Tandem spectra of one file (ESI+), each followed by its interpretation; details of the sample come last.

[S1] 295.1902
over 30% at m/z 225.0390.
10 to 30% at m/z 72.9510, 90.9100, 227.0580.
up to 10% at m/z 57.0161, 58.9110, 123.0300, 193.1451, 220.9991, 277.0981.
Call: Reads as siloxane background ion. A better scan would help confirm this. tR 3.8 min.

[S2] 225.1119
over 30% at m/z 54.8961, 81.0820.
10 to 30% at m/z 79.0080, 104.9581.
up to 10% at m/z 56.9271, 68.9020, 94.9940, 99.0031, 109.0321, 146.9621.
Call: Ion formula C12H17O4+; adduct and structure open. A better scan would help confirm this. Some main peaks are unassigned, so the spectrum may be mixed. tR 3.8 min.

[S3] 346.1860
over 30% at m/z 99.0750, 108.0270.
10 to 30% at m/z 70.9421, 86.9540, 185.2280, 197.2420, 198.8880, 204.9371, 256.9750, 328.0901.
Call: No confident match or formula. tR 3.7 min.

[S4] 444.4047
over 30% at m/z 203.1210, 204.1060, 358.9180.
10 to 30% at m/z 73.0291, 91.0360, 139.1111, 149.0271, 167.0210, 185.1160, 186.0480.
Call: Best ion formula, uncertain: C26H54NO4+. Some main peaks are unassigned, so the spectrum may be mixed. tR 3.8 min.

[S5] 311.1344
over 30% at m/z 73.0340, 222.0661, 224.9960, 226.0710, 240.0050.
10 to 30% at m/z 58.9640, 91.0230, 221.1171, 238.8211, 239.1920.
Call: Reads as siloxane background ion. A better scan would help confirm this. tR 3.8 min.

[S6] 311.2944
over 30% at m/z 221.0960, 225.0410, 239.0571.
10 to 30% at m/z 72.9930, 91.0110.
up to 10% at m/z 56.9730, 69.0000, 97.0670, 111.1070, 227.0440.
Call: Best ion formula, uncertain: C20H39O2+. Some main peaks are unassigned, so the spectrum may be mixed. tR 3.8 min.

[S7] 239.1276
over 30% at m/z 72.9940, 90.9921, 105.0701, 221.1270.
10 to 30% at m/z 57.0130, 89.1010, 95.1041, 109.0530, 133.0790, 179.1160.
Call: No annotation. tR 3.8 min.

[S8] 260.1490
over 30% at m/z 54.9100, 113.0110 [C4H3NO3+•].
10 to 30% at m/z 216.0150.
up to 10% at m/z 94.9720, 99.0610, 123.1161 [C9H15+ (C3H7NO5 lost)], 129.0521, 176.0731, 183.0521, 207.0730.
Call: Best ion formula, uncertain: C12H22NO5+. tR 3.8 min.

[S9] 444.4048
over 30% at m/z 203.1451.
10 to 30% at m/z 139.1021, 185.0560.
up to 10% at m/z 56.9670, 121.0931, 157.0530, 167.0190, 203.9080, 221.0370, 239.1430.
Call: Best ion formula, uncertain: C26H54NO4+. A better scan would help confirm this. tR 3.8 min.

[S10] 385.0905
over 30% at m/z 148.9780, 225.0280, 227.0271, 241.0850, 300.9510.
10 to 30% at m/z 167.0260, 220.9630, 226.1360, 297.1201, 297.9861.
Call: Reads as siloxane background ion. A better scan would help confirm this. tR 3.8 min.

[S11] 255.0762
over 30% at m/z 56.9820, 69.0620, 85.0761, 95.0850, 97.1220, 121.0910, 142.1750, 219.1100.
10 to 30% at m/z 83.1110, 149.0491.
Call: Not annotated. tR 3.7 min.

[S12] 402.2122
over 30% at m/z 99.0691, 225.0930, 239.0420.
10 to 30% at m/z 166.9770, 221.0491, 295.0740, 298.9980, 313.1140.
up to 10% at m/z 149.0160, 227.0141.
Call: Reads as siloxane background ion. A better scan would help confirm this. tR 3.9 min.

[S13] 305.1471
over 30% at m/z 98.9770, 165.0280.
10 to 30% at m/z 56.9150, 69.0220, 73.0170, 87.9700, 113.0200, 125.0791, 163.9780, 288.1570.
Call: Best ion formula, uncertain: C14H22N2NaO4+. Another ion of the same compound would help confirm this. Some main peaks are unassigned, so the spectrum may be mixed. tR 3.8 min.

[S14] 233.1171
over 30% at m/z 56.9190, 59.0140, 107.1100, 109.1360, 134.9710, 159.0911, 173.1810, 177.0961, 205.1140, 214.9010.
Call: Best ion formula, uncertain: C14H17O3+. Another ion of the same compound would help confirm this. Some main peaks are unassigned, so the spectrum may be mixed. tR 3.8 min.

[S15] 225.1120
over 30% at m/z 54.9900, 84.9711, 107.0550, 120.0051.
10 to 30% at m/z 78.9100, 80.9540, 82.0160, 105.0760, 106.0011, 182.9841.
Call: Ion formula C12H17O4+; adduct and structure open. A better scan would help confirm this. Some main peaks are unassigned, so the spectrum may be mixed. tR 3.8 min.

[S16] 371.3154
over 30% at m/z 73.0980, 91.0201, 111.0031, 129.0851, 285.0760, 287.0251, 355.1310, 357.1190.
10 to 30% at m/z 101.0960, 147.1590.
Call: No annotation. tR 3.8 min.

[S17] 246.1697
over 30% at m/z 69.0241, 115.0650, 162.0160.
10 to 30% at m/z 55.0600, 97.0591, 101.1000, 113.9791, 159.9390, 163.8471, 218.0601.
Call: Best ion formula, uncertain: C12H24NO4+. Some main peaks are unassigned, so the spectrum may be mixed. tR 3.8 min.

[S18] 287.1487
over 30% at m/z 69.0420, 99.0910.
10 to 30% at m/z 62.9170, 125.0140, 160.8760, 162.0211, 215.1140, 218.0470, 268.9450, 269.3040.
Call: Not annotated. tR 3.8 min.

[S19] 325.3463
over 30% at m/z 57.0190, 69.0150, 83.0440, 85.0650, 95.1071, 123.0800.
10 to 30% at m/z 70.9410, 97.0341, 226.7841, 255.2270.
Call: No confident match or formula. tR 3.8 min.

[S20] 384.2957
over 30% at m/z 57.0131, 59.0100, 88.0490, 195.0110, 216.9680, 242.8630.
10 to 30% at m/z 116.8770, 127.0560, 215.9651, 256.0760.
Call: No annotation. tR 3.8 min.

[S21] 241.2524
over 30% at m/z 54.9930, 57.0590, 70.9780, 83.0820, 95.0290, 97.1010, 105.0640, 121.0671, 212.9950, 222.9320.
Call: No confident match or formula. tR 3.8 min.

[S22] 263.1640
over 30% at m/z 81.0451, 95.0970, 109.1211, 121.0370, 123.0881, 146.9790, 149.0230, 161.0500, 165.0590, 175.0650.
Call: Unknown. tR 3.8 min.

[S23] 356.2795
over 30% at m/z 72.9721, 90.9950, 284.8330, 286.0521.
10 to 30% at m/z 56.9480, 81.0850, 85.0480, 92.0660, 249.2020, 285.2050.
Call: Best ion formula, uncertain: C20H38NO4+. Some main peaks are unassigned, so the spectrum may be mixed. tR 3.8 min.

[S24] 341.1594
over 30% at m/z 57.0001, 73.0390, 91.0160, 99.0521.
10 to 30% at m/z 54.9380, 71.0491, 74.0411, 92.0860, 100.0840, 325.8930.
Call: No confident match or formula. tR 3.8 min.

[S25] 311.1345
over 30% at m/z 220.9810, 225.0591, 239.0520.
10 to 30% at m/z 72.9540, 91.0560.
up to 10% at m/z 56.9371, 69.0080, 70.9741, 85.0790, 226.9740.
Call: Reads as siloxane background ion. A better scan would help confirm this. tR 3.8 min.

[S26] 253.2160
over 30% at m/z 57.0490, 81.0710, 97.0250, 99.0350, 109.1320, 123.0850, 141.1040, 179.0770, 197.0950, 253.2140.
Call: Not annotated. tR 3.8 min.

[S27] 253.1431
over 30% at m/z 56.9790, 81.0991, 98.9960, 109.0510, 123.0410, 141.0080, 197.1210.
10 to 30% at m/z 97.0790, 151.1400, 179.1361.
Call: Not annotated. tR 3.8 min.

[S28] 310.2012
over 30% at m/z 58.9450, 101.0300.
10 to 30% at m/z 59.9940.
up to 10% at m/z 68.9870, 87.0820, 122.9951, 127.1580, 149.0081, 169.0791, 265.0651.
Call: Best ion formula, uncertain: C17H28NO4+. Some main peaks are unassigned, so the spectrum may be mixed. tR 3.8 min.

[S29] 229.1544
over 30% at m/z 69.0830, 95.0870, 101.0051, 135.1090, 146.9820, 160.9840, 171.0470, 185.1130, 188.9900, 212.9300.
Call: Best ion formula, uncertain: C11H21N2O3+. A better scan would help confirm this. Some main peaks are unassigned, so the spectrum may be mixed. tR 3.8 min.

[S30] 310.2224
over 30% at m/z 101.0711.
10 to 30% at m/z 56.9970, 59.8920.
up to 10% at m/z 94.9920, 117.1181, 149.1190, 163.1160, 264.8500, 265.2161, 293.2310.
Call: No confident match or formula. tR 3.8 min.

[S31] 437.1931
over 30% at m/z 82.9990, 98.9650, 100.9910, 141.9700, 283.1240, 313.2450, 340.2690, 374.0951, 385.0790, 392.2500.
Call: Best ion formula, uncertain: C24H30NaO6+. Another ion of the same compound would help confirm this. Some main peaks are unassigned, so the spectrum may be mixed. tR 3.8 min.

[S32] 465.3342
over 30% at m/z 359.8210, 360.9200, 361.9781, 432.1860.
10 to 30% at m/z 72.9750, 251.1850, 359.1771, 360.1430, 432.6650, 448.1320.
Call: Best ion formula, uncertain: C26H50KO4+. Another ion of the same compound would help confirm this. Some main peaks are unassigned, so the spectrum may be mixed. tR 3.8 min.

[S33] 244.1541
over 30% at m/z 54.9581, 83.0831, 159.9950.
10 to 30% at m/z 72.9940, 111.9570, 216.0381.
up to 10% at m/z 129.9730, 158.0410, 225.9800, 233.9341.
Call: Best ion formula, uncertain: C12H22NO4+. A better scan would help confirm this. Some main peaks are unassigned, so the spectrum may be mixed. tR 3.8 min.

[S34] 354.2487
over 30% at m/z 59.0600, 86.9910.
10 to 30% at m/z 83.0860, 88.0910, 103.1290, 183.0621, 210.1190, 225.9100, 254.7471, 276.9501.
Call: Unassigned. tR 3.8 min.

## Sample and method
Organism or sample type: Homo sapiens
Acquired on: Orbitrap Eclipse
Run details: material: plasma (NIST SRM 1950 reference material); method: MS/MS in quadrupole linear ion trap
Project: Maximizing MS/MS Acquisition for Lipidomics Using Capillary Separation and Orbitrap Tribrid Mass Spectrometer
